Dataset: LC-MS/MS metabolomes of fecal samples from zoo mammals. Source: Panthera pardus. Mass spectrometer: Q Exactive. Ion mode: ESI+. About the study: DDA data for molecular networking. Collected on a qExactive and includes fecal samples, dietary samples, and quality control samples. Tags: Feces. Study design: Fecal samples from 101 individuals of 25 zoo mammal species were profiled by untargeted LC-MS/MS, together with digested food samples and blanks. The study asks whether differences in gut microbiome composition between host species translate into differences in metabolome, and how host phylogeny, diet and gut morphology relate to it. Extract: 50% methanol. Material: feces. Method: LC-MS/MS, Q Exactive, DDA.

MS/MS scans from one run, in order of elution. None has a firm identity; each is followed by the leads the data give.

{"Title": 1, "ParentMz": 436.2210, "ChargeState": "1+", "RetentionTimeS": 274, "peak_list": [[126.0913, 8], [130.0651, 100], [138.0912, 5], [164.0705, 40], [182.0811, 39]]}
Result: Tentative composition C25H30N3O4+. (p = 0.66).
Peaks:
- m/z 182.0811 C9H12NO3+
- m/z 164.0705 C9H10NO2+
- m/z 138.0912 C8H12NO+
- m/z 130.0651 C9H8N+
- m/z 126.0913 C7H12NO+

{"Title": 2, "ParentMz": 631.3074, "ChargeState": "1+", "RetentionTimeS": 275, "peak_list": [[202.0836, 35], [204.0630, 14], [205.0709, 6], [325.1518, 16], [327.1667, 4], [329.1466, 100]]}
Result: Tentative composition C33H44N4NaO7+. (p = 0.51).
Chance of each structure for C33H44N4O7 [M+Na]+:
- CCC1=C(C)C(Cc2[nH]c(Cc3[nH]c(CC4NC(=O)C(C)=C4CCO)c(C)c3CCC(=O)O)c(CCC(=O)O)c2C)NC1=O (25%)
- other (75%)
Peaks:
- m/z 325.1518 C17H22N2NaO3+
- m/z 204.0630 C9H11NNaO3+
- m/z 202.0836 C10H13NNaO2+

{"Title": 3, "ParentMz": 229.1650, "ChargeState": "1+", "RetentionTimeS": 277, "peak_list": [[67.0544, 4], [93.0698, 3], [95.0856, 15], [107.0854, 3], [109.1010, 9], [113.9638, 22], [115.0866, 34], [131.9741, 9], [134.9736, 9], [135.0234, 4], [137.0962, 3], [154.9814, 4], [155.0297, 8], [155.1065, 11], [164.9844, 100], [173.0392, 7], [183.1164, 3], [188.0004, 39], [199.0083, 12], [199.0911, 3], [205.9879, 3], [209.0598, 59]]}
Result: Composition C10H21N4O2+; not identified further. A better scan would help confirm this. Much of the strong signal is not assigned to this ion.

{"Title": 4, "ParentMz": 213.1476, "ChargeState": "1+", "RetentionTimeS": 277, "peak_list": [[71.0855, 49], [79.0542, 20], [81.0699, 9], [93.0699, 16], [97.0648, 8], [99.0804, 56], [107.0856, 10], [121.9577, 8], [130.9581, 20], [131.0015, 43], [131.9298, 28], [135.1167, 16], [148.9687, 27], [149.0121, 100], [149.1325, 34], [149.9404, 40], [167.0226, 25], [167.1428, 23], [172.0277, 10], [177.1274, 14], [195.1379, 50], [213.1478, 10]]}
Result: Composition C12H21O3+; not identified further. A better scan would help confirm this. Much of the strong signal is not assigned to this ion.

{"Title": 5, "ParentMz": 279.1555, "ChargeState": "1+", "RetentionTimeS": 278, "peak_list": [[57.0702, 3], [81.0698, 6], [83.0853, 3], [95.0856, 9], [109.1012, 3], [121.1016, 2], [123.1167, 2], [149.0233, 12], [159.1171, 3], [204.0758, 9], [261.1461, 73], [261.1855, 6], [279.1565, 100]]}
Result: Likely formula C14H24O4 ([M+Na]+, ion C14H24NaO4+). Class: Fatty Acyls. (p = 0.96).
Peaks:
- m/z 279.1565 C14H24NaO4+ (precursor)
- m/z 261.1461 C14H22NaO3+ loss of H2O
- m/z 95.0856 C7H11+
- m/z 83.0853 C6H11+
- m/z 81.0698 C6H9+

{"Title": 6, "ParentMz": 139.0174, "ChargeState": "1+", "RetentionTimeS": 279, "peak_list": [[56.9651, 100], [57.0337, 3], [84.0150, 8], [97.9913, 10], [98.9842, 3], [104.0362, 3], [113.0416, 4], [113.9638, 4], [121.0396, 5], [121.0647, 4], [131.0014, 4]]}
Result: Likely calcium adduct ion: CaC4H7N2O+. (p = 0.92)

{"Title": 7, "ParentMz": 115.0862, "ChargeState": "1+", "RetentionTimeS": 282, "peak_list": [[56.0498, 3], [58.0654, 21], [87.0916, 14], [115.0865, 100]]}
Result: Tentatively 1,3-Dimethyl-2-imidazolidinone, CN1CCN(C)C1=O (C5H10N2O, [M+H]+). (p = 0.68).
Chance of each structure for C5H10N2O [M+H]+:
- 1,3-Dimethyl-2-imidazolidinone, CN1CCN(C)C1=O (68%)
- 1-methylpiperazin-2-one, CN1CCNCC1=O (7%)
- other (25%)
Peaks:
- m/z 115.0865 C5H11N2O+ (precursor)
- m/z 87.0916 C4H11N2+ loss of CO
- m/z 58.0654 C3H8N+ loss of C2H3NO
- m/z 56.0498 C3H6N+ loss of C2H5NO

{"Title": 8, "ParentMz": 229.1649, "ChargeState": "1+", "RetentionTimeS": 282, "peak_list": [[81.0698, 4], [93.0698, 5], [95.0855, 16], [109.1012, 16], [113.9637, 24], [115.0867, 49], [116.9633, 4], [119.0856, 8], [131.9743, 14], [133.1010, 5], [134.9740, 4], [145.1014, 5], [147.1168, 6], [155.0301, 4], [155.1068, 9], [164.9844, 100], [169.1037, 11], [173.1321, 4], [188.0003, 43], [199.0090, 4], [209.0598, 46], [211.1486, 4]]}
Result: Composition C10H21N4O2+; not identified further. A better scan would help confirm this. Much of the strong signal is not assigned to this ion.
